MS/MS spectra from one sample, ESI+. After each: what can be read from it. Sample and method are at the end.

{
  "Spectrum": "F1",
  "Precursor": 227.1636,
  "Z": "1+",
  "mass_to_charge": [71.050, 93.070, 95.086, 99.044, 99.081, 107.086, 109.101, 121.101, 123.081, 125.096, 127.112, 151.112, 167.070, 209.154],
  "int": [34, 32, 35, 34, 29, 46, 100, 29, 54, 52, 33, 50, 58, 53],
  "ann": ["C4H7O+", "C7H9+", "C7H11+", "C5H7O2+", "C6H11O+", "C8H11+", "C8H13+", "", "", "", "C8H15O+", "C10H15O+ (C3H8O2 lost)", "", "C13H21O2+ (H2O lost)"]
}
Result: Ion C13H23O3+, likely [M+H]+ of C13H22O3; structure open. Confidence 0.89. RT = 218 s

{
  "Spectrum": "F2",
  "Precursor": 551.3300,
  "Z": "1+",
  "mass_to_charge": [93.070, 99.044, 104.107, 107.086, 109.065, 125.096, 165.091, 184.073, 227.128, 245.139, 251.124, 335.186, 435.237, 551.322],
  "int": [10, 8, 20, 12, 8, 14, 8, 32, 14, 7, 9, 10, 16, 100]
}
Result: Fragments with one fitting formula: 109.065 C7H9O+, 107.086 C8H11+, 104.107 C5H14NO+, 99.044 C5H7O2+, 93.070 C7H9+. RT = 218 s

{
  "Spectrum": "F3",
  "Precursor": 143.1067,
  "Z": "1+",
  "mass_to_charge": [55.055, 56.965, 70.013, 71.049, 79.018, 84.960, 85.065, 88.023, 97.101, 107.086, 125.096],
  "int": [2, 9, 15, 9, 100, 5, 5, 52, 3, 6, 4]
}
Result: Ion C8H15O2+, likely [M+H]+ of C8H14O2; structure open. Much of the strong signal is not assigned to this ion. RT = 219 s

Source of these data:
Organism or sample type: Homo sapiens
Mass spectrometer: Q Exactive
Run details: extract: ethanol-water (9:1); method: C18 positive ESI, Q Exactive; clinical group: healthy; material: oral cavity
Title: Amerindians UrbanizationGradient
Repository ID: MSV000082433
